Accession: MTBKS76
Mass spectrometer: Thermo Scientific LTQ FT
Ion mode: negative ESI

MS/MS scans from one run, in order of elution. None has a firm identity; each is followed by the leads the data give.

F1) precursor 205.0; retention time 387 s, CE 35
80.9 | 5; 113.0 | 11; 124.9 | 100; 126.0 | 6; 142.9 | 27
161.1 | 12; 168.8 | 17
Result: Ion formula probably C7H9O7-. This spectrum alone may not be enough to confirm it.

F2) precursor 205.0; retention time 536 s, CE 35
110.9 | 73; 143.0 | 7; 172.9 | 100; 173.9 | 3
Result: Ion formula probably C7H9O7-. This spectrum alone may not be enough to confirm it.

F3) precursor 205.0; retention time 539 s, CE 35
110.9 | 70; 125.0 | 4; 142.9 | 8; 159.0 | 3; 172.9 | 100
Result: Ion formula probably C7H9O7-. This spectrum alone may not be enough to confirm it.

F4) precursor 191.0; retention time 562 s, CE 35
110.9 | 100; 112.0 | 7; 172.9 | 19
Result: Ion formula probably C6H7O7-. This spectrum alone may not be enough to confirm it.

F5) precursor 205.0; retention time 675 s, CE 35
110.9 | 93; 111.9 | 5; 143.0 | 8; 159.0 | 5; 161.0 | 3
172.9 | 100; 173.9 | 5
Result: Ion formula probably C7H9O7-. This spectrum alone may not be enough to confirm it.

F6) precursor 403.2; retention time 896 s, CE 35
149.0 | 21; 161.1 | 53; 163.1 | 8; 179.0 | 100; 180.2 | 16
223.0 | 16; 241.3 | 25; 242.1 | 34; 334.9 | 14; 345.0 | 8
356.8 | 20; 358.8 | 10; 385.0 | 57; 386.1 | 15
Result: Ion formula probably C18H27O10-. This spectrum alone may not be enough to confirm it.

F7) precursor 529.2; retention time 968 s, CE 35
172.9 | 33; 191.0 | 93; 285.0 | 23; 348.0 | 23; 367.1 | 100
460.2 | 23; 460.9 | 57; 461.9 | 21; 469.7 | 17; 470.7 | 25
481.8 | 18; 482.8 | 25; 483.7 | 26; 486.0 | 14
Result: Ion formula probably C23H29O14-. This spectrum alone may not be enough to confirm it.

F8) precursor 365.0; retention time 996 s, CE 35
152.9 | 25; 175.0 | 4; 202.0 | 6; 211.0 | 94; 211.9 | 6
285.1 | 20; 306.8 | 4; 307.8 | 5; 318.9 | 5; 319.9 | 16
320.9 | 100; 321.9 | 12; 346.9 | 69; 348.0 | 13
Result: Ion formula probably C12H13O11S-. This spectrum alone may not be enough to confirm it.

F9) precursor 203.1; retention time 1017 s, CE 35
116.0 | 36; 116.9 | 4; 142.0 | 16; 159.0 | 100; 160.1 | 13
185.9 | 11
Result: Ion formula probably C11H11N2O2-. This spectrum alone may not be enough to confirm it.

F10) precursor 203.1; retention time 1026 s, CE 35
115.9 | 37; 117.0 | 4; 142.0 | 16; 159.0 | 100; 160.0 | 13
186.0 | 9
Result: Ion formula probably C11H11N2O2-. This spectrum alone may not be enough to confirm it.

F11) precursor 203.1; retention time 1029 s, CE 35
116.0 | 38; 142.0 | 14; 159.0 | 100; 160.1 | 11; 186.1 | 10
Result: Ion formula probably C11H11N2O2-. This spectrum alone may not be enough to confirm it.

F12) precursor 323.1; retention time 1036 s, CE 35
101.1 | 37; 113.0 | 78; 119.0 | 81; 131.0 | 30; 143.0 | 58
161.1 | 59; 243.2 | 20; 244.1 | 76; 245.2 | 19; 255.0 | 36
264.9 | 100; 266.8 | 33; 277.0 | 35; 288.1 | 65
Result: Ion formula probably C13H23O9-. This spectrum alone may not be enough to confirm it.

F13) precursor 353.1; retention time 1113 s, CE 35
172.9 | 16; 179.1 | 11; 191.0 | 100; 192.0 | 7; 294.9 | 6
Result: [M-H]- of C16H18O9; best candidate, uncertain: Chlorogenic Acid, O=C(C=Cc1ccc(O)c(O)c1)OC1CC(O)(C(=O)O)CC(O)C1O. This spectrum alone may not be enough to confirm it. (p = 0.52).
Structure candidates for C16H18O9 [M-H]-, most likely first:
0.52 Chlorogenic Acid, O=C(C=Cc1ccc(O)c(O)c1)OC1CC(O)(C(=O)O)CC(O)C1O
0.48 none of these

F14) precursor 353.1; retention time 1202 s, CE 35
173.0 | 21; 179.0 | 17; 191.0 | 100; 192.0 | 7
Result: Ion formula probably C16H17O9-. This spectrum alone may not be enough to confirm it.

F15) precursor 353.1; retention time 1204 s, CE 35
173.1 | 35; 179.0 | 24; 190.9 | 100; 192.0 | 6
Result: Ion formula probably C16H17O9-. This spectrum alone may not be enough to confirm it.
